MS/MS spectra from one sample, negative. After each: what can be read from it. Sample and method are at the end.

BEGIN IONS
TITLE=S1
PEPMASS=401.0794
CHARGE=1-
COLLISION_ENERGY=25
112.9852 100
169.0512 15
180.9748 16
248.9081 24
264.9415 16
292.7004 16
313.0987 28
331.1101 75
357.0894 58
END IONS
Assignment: Losses from the precursor: CO2 to 357.0894. The spectrum may be mixed. Retention 3.7 min.

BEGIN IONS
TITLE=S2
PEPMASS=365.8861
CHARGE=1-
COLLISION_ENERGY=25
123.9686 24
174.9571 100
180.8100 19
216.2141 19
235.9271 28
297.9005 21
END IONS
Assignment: Reads as inorganic or metal-containing ion. Estimated probability 0.65. Retention 3.7 min.

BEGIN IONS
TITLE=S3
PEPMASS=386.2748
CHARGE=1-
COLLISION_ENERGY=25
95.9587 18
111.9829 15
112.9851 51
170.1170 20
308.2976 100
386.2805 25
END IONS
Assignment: Tentatively 2-(octadecanoylamino)-3-sulfanylpropanoic acid, CCCCCCCCCCCCCCCCCC(=O)NC(CS)C(=O)O or a related isomer (C21H41NO3S, [M-H]-). Retention 3.7 min.

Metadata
Sample origin: Homo sapiens
Instrument: ABI Sciex 6600 TripleTOF
Genotype: circLARP2 knockout
Strain: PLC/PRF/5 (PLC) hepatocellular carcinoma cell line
Material: Cultured cells
Sample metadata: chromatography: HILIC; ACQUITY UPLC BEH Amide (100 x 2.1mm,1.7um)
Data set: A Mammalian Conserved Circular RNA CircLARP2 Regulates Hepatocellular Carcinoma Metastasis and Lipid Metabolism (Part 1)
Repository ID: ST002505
